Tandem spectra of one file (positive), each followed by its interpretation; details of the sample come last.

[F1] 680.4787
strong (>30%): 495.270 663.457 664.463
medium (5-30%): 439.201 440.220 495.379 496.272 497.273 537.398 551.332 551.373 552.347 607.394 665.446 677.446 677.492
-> [M+NH4]+ of C42H63O4P, probably Tris(2,4-di-tert-butylphenyl)phosphate, CC(C)(C)c1ccc(OP(=O)(Oc2ccc(C(C)(C)C)cc2C(C)(C)C)Oc2ccc(C(C)(C)C)cc2C(C)(C)C)c(C(C)(C)C)c1. Likely class: Organic phosphoric acids and derivatives. tR 12.8 min.
Assigned peaks: 439.201 C26H32O4P+; 495.270 C30H40O4P+; 551.332 C34H48O4P+; 607.394 C38H56O4P+ (loss of C4H11N); 663.457 C42H64O4P+ (loss of NH3)
Ranked candidates for C42H63O4P [M+NH4]+: Tris(2,4-di-tert-butylphenyl)phosphate, CC(C)(C)c1ccc(OP(=O)(Oc2ccc(C(C)(C)C)cc2C(C)(C)C)Oc2ccc(C(C)(C)C)cc2C(C)(C)C)c(C(C)(C)C)c1 0.79; none of these 0.21

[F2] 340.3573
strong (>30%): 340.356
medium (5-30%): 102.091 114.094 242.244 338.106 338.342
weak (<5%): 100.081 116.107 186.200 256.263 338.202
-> Ion formula probably C22H46NO+. tR 11.4 min.

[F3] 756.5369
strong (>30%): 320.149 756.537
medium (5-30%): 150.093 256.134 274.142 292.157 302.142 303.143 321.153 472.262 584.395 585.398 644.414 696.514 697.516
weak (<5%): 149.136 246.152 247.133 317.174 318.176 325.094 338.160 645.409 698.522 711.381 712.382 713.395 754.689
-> Precursor loses C2H4O2 to 696.514. Small ions: 150.093 C9H12NO+. No formula scored well. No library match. tR 11.8 min.

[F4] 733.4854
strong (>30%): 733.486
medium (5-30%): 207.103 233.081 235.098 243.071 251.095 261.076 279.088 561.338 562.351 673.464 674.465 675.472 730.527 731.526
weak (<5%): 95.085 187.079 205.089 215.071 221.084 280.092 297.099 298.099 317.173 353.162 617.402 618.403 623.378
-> Precursor loses C2H4O2 to 673.464. Small ions: 95.085 C7H11+. No formula scored well. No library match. tR 11.5 min.

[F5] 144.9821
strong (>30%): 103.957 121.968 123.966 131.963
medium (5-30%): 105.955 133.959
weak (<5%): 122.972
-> Likely inorganic or metal-containing ion. tR 12.8 min.

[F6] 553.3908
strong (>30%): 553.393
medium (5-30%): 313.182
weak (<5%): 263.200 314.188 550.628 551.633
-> Tentatively CCCCCCCCCCCCOC(=O)CCSCCC(=O)OCCCCCCC(O)CCCCC or a related isomer (C30H58O5S, [M+Na]+). This ion alone may not settle the call. tR 11.5 min.

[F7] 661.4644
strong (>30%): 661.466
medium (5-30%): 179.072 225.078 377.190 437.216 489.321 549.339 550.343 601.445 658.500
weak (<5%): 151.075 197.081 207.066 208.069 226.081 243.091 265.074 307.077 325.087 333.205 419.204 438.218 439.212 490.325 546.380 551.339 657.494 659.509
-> Ion formula probably C37H66NaO8+. tR 11.7 min.
Assigned peaks: 151.075 C9H11O2+; 197.081 C10H13O4+; 207.066 C11H11O4+; 225.078 C11H13O5+; 419.204 C21H32NaO7+; 437.216 C21H34NaO8+; 489.321 C27H46NaO6+; 549.339 C29H50NaO8+; 601.445 C35H62NaO6+ (loss of C2H4O2); 661.466 C37H66NaO8+ (precursor)

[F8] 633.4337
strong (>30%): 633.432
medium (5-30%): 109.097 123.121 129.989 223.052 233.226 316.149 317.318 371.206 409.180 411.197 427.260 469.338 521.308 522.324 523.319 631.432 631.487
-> Ion formula probably C35H62NaO8+. This scan alone may not settle the call. tR 11.4 min.

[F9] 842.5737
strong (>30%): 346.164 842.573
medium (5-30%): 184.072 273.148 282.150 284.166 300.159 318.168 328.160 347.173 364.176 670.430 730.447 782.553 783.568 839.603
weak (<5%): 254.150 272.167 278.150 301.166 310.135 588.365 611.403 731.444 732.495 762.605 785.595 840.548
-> Precursor loses C2H4O2 to 782.553, HPO3 to 762.605. No formula scored well. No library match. tR 11.7 min.

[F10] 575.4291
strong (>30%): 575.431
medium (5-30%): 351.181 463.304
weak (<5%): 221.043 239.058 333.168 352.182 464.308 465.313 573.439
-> Likely formula C33H60O6 ([M+Na]+, ion C33H60NaO6+). This scan alone may not settle the call. tR 12.0 min.
Assigned peaks: 333.168 C17H26NaO5+; 351.181 C17H28NaO6+; 463.304 C25H44NaO6+; 575.431 C33H60NaO6+ (precursor)
Ranked candidates for C33H60O6 [M+Na]+: tris(2-ethylhexyl) cyclohexane-1,2,4-tricarboxylate, CCCCC(CC)COC(=O)C1CCC(C(=O)OCC(CC)CCCC)C(C(=O)OCC(CC)CCCC)C1 0.22; tris(2-ethylhexyl) cyclohexane-1,3,5-tricarboxylate, CCCCC(CC)COC(=O)C1CC(C(=O)OCC(CC)CCCC)CC(C(=O)OCC(CC)CCCC)C1 0.07; tris(2-ethylhexyl) cyclohexane-1,2,3-tricarboxylate, CCCCC(CC)COC(=O)C1CCCC(C(=O)OCC(CC)CCCC)C1C(=O)OCC(CC)CCCC 0.03; none of these 0.68

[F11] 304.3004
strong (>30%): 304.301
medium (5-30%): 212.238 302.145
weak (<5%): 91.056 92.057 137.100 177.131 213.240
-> Ion formula C21H38N+; adduct and structure open. This scan alone may not settle the call. tR 11.9 min.

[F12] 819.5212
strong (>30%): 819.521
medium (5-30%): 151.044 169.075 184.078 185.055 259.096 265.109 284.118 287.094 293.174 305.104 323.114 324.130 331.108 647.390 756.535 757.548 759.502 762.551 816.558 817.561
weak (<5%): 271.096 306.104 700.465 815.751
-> Likely formula C44H76O12 ([M+Na]+, ion C44H76NaO12+). This scan alone may not settle the call. tR 11.3 min.
Assigned peaks: 265.109 C14H17O5+; 287.094 C16H15O5+; 305.104 C16H17O6+; 323.114 C16H19O7+; 759.502 C42H72NaO10+ (loss of C2H4O2); 819.521 C44H76NaO12+ (precursor)

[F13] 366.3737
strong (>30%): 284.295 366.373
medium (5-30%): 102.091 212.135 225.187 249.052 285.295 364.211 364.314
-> Ion formula C24H48NO+; adduct and structure open. This scan alone may not settle the call. tR 11.1 min.
Assigned peaks: 102.091 C5H12NO+; 284.295 C18H38NO+ (loss of C6H10); 366.373 C24H48NO+ (precursor)
Ranked candidates for C24H47NO [M+H]+: N-cyclohexyloctadecanamide, CCCCCCCCCCCCCCCCCC(=O)NC1CCCCC1 0.34; N-(3-ethylcyclobutyl)octadecanamide, CCCCCCCCCCCCCCCCCC(=O)NC1CC(CC)C1 0.04; N-cyclohexyl-7-ethyl-2-pentylundecanamide, CCCCCC(CCCCC(CC)CCCC)C(=O)NC1CCCCC1 0.03; none of these 0.59

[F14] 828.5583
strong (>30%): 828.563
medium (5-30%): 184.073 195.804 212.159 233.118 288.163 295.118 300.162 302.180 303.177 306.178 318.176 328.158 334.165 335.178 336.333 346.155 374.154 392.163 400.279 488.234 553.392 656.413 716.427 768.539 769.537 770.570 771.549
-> Precursor loses C2H4O2 to 768.539. No formula scored well. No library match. tR 11.5 min.

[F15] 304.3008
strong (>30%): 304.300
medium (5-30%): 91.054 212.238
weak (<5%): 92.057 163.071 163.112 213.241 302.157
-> Ion formula C21H38N+; adduct and structure open. Likely class: Benzene and substituted derivatives. This scan alone may not settle the call. tR 12.9 min.
Assigned peaks: 91.054 C7H7+; 212.238 C14H30N+ (loss of C7H8); 304.300 C21H38N+ (precursor)

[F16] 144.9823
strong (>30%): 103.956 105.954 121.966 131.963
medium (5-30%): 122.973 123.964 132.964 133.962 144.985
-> Likely inorganic or metal-containing ion. tR 11.3 min.

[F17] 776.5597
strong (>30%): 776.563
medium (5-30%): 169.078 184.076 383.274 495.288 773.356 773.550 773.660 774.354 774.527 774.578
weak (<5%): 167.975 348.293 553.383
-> Ion formula probably C45H79NO7P+. tR 11.5 min.

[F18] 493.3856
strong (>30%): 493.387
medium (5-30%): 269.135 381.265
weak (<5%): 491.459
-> Ion formula probably C28H54NaO5+. Likely class: Fatty Acyls. tR 11.8 min.
Assigned peaks: 269.135 C12H22NaO5+; 381.265 C20H38NaO5+; 493.387 C28H54NaO5+ (precursor)

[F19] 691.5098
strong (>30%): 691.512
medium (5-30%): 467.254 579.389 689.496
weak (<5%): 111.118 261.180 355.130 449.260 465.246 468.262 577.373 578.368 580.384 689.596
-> Small ions: 111.118 C8H15+. Formula candidates: C36H71N2O10+ (score 0.09, explains 65%). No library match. tR 12.3 min.

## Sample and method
Species: Tunicata
Mass spectrometer: Bruker Maxis qTOF
Preparation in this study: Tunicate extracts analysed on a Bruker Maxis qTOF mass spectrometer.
This injection: method: Bruker Maxis qTOF; material: tunicate extract; setting: South Africa marine collection
Study: South African Tunicate Collection
Keywords: Tunicates
Repository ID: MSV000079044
